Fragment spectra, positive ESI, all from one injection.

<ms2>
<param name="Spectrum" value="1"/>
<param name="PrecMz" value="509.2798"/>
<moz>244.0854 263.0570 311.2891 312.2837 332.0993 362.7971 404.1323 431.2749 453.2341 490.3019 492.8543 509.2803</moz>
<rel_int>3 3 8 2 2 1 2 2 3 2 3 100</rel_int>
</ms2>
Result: Tentative composition C29H43NaO4P+. Another ion of the same compound would help confirm this. It comes off at 415 s.

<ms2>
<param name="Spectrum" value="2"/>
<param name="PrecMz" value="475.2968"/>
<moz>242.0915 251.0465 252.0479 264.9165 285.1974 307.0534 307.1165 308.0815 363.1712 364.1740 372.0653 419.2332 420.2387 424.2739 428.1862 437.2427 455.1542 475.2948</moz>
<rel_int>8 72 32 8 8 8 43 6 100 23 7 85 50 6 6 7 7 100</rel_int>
<label>"" "" "" "" "" "" "" "" "C20H28O4P+" "" "" "C24H36O4P+ (loss of C4H8)" "" "" "" "" "" "C28H44O4P+ (precursor)"</label>
</ms2>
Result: [M+H]+ of C28H43O4P; best candidate, uncertain: bis(2,4-ditert-butylphenyl) hydrogen phosphate, CC(C)(C)c1ccc(OP(=O)(O)Oc2ccc(C(C)(C)C)cc2C(C)(C)C)c(C(C)(C)C)c1. This scan alone may not settle the call. It comes off at 430 s.
Candidates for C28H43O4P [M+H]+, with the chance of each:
bis(2,4-ditert-butylphenyl) hydrogen phosphate, CC(C)(C)c1ccc(OP(=O)(O)Oc2ccc(C(C)(C)C)cc2C(C)(C)C)c(C(C)(C)C)c1 0.53
bis(3,5-ditert-butylphenyl) hydrogen phosphate, CC(C)(C)c1cc(OP(=O)(O)Oc2cc(C(C)(C)C)cc(C(C)(C)C)c2)cc(C(C)(C)C)c1 0.03
something else 0.44

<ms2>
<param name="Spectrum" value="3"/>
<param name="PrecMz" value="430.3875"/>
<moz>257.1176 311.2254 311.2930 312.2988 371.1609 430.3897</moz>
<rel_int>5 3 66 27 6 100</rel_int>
<label>"" "" "C20H39O2+" "" "" "C25H52NO4+ (precursor)"</label>
</ms2>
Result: Tentative composition C25H52NO4+. This scan alone may not settle the call. It comes off at 416 s.

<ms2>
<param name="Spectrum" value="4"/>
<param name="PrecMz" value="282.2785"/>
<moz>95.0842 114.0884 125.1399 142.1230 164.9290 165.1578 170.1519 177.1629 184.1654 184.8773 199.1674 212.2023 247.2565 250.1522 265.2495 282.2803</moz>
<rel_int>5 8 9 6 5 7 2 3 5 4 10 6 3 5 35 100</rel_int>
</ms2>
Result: A weak lead: FA 18:1 amide, C18H35NO, [M+H]+. It comes off at 437 s.

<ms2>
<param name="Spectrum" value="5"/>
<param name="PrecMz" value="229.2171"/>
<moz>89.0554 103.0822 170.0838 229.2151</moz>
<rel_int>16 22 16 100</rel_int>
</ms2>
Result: Composition C14H29O2+; not identified further. This scan alone may not settle the call. It comes off at 421 s.

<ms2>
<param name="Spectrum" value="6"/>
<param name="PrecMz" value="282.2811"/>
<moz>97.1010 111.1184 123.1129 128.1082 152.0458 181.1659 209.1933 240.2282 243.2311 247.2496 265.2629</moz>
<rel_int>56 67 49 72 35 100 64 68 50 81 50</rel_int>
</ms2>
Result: Composition C18H36NO+; not identified further. This scan alone may not settle the call. It comes off at 435 s.

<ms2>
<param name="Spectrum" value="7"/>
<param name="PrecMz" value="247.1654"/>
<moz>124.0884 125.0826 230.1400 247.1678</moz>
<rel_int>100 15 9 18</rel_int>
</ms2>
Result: Composition C12H19N6+; not identified further. This scan alone may not settle the call. It comes off at 426 s.

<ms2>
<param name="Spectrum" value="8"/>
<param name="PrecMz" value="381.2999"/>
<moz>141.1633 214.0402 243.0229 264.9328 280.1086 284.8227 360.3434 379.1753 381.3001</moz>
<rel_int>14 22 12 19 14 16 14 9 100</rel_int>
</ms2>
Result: Composition C21H42NaO4+; not identified further. Another ion of the same compound would help confirm this. It comes off at 471 s.

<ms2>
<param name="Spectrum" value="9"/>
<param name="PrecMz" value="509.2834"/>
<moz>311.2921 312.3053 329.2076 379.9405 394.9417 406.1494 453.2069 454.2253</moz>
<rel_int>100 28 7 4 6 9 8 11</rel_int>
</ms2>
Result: Tentative composition C29H43NaO4P+. Another ion of the same compound would help confirm this. It comes off at 413 s.

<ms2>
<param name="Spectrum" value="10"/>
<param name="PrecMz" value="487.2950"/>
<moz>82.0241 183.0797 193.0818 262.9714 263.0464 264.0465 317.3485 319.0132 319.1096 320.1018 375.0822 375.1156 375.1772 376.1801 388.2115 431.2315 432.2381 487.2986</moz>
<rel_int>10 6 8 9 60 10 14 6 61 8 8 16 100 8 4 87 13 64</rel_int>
<label>"" "C13H11O+" "" "" "" "" "" "" "C17H20O4P+" "" "" "" "" "" "" "C25H36O4P+ (loss of C4H8)" "" "C29H44O4P+ (precursor)"</label>
</ms2>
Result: Tentative composition C29H44O4P+. Class: Organic phosphoric acids and derivatives. This scan alone may not settle the call. It comes off at 417 s.

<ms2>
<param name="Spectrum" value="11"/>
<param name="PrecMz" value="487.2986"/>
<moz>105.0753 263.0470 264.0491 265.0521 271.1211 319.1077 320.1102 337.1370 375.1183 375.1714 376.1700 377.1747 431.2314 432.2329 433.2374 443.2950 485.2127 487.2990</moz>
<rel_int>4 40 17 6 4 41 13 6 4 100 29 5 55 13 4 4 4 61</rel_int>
<label>"" "" "" "" "" "C17H20O4P+" "" "" "" "C21H28O4P+" "" "" "C25H36O4P+ (loss of C4H8)" "" "" "" "" "C29H44O4P+ (precursor)"</label>
</ms2>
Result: [M+H]+ of C29H43O4P; best candidate, uncertain: CC(C)(C)c1cc2c(c(C(C)(C)C)c1)OP(=O)(O)Oc1c(cc(C(C)(C)C)cc1C(C)(C)C)C2. This scan alone may not settle the call. It comes off at 416 s.
Candidates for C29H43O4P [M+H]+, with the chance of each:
CC(C)(C)c1cc2c(c(C(C)(C)C)c1)OP(=O)(O)Oc1c(cc(C(C)(C)C)cc1C(C)(C)C)C2 0.53
something else 0.47

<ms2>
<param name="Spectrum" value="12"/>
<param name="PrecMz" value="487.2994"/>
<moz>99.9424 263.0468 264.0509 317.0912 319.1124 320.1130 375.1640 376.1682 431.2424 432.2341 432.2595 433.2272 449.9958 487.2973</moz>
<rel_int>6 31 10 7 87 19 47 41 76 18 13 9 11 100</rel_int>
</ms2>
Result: Tentative composition C29H44O4P+. This scan alone may not settle the call. It comes off at 419 s.

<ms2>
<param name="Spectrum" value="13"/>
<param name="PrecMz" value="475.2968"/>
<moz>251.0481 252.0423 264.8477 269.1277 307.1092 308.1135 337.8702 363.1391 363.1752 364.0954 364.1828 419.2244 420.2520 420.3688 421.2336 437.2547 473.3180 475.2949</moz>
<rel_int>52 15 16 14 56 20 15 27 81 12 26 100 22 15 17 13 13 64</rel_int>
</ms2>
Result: Tentative composition C28H44O4P+. This scan alone may not settle the call. It comes off at 428 s.

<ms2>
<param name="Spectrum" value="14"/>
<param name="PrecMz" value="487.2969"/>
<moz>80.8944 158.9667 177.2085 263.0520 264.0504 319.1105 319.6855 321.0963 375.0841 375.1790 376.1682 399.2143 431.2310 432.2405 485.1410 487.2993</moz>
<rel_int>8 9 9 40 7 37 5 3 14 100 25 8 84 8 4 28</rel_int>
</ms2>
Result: Tentative composition C29H44O4P+. This scan alone may not settle the call. Some main peaks are unassigned, so the spectrum may be mixed. It comes off at 418 s.

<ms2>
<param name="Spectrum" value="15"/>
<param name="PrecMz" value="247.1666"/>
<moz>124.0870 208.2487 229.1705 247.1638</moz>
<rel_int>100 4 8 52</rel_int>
<label>"C6H10N3+" "" "" "C12H19N6+ (precursor)"</label>
</ms2>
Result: Composition C12H19N6+; not identified further. This scan alone may not settle the call. It comes off at 466 s.

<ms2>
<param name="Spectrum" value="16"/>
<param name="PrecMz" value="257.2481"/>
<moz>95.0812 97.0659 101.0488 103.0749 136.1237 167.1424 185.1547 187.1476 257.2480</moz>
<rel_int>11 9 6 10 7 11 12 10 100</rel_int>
<label>"" "C6H9O+" "" "C5H11O2+" "" "" "C11H21O2+ (loss of C5H12)" "" "C16H33O2+ (precursor)"</label>
</ms2>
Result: Tentative composition C16H33O2+. It comes off at 460 s.
Candidates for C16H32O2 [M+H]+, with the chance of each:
Methyl pentadecanoate, CCCCCCCCCCCCCCC(=O)OC 0.27
Tetradecyl acetate, CCCCCCCCCCCCCCOC(C)=O 0.03
Palmitic acid, CCCCCCCCCCCCCCCC(=O)O 0.03
something else 0.67

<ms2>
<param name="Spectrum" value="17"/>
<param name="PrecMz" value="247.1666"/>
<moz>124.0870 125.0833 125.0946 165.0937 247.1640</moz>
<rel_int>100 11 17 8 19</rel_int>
<label>"C6H10N3+" "C5H9N4+" "" "" "C12H19N6+ (precursor)"</label>
</ms2>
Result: Composition C12H19N6+; not identified further. This scan alone may not settle the call. It comes off at 459 s.

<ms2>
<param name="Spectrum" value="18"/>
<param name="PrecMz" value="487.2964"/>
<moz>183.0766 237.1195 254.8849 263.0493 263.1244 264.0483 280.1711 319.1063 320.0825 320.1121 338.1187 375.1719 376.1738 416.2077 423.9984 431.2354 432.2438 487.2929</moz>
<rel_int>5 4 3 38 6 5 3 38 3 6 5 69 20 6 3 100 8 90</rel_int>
<label>"C6H16O4P+" "" "" "" "" "" "" "C17H20O4P+" "" "" "" "C21H28O4P+" "" "" "" "C25H36O4P+ (loss of C4H8)" "" "C29H44O4P+ (precursor)"</label>
</ms2>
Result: [M+H]+ of C29H43O4P; best candidate, uncertain: CC(C)(C)c1cc2c(c(C(C)(C)C)c1)OP(=O)(O)Oc1c(cc(C(C)(C)C)cc1C(C)(C)C)C2. Class: Organic phosphoric acids and derivatives. It comes off at 413 s.
Candidates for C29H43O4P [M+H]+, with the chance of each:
CC(C)(C)c1cc2c(c(C(C)(C)C)c1)OP(=O)(O)Oc1c(cc(C(C)(C)C)cc1C(C)(C)C)C2 0.51
CC(C)(C)c1ccc2c(C(C)(C)C)c1Cc1c(C(C)(C)C)ccc(c1C(C)(C)C)OP(=O)(O)O2 0.04
COP1(=O)Oc2c(cc(C(C)(C)C)cc2C(C)(C)C)-c2cc(C(C)(C)C)cc(C(C)(C)C)c2O1 0.04
CC(C)(C)c1cc2c(c(C(C)(C)C)c1)Cc1c(cc(C(C)(C)C)cc1C(C)(C)C)OP(=O)(O)O2 0.04
something else 0.37

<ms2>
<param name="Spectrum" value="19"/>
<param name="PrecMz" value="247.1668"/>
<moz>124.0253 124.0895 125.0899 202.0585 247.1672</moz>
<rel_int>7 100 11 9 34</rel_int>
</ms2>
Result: Composition C12H19N6+; not identified further. This scan alone may not settle the call. Some main peaks are unassigned, so the spectrum may be mixed. It comes off at 467 s.

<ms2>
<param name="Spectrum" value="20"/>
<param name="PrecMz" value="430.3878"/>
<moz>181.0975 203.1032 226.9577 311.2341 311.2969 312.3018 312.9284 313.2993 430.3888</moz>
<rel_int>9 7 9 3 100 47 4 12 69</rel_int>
<label>"" "" "" "" "C20H39O2+" "" "" "" "C25H52NO4+ (precursor)"</label>
</ms2>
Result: Tentative composition C25H52NO4+. This scan alone may not settle the call. It comes off at 417 s.

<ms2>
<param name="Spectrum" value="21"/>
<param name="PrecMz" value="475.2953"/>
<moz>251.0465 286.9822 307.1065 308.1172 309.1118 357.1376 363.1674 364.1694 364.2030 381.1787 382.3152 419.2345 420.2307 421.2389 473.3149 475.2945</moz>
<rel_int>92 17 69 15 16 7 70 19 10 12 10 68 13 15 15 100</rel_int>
<label>"" "" "C16H20O4P+" "" "" "" "C20H28O4P+" "" "" "" "" "C24H36O4P+ (loss of C4H8)" "" "" "" "C28H44O4P+ (precursor)"</label>
</ms2>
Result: [M+H]+ of C28H43O4P; best candidate, uncertain: bis(2,4-ditert-butylphenyl) hydrogen phosphate, CC(C)(C)c1ccc(OP(=O)(O)Oc2ccc(C(C)(C)C)cc2C(C)(C)C)c(C(C)(C)C)c1. Class: Organic phosphoric acids and derivatives. It comes off at 431 s.
Candidates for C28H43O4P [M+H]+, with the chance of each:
bis(2,4-ditert-butylphenyl) hydrogen phosphate, CC(C)(C)c1ccc(OP(=O)(O)Oc2ccc(C(C)(C)C)cc2C(C)(C)C)c(C(C)(C)C)c1 0.55
something else 0.45

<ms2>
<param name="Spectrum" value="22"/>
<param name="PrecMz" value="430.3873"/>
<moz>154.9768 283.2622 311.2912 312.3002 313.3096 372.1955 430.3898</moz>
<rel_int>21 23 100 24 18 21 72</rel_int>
<label>"" "C18H35O2+" "C20H39O2+" "" "C20H41O2+" "" "C25H52NO4+ (precursor)"</label>
</ms2>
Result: Tentative composition C25H52NO4+. It comes off at 415 s.

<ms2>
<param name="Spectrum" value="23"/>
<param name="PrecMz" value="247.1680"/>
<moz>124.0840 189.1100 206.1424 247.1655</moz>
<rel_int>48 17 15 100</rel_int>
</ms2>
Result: Composition C12H19N6+; not identified further. This scan alone may not settle the call. It comes off at 450 s.

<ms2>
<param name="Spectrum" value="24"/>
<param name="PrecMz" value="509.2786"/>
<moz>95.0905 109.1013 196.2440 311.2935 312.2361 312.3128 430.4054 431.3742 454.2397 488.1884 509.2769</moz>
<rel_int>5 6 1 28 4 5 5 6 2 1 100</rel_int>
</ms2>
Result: Tentative composition C29H43NaO4P+. Another ion of the same compound would help confirm this. It comes off at 414 s.

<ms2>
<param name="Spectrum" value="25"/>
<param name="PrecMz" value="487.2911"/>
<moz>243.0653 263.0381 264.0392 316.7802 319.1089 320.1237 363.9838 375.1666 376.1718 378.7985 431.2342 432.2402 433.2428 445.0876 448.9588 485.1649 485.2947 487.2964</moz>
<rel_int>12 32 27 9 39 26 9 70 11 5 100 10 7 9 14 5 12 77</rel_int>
<label>"" "" "" "" "C17H20O4P+" "" "" "C21H28O4P+" "" "" "C25H36O4P+ (loss of C4H8)" "" "" "" "" "" "" ""</label>
</ms2>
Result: [M+H]+ of C29H43O4P; best candidate, uncertain: CC(C)(C)c1cc2c(c(C(C)(C)C)c1)OP(=O)(O)Oc1c(cc(C(C)(C)C)cc1C(C)(C)C)C2. Class: Organic phosphoric acids and derivatives. This scan alone may not settle the call. It comes off at 412 s.
Candidates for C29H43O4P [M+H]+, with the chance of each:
CC(C)(C)c1cc2c(c(C(C)(C)C)c1)OP(=O)(O)Oc1c(cc(C(C)(C)C)cc1C(C)(C)C)C2 0.51
COP1(=O)Oc2c(cc(C(C)(C)C)cc2C(C)(C)C)-c2cc(C(C)(C)C)cc(C(C)(C)C)c2O1 0.03
CC(C)(C)c1cc(C(C)(C)C)c2cc1Cc1cc(c(C(C)(C)C)cc1C(C)(C)C)OP(=O)(O)O2 0.03
something else 0.43

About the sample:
Source: Staphylococcus aureus
MS platform: maXis
Study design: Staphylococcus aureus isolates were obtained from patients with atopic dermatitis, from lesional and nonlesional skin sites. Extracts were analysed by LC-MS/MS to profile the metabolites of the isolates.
Material: bacterial isolate extract
Extract: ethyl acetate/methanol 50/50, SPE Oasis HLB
Clinical group: atopic dermatitis
Dataset: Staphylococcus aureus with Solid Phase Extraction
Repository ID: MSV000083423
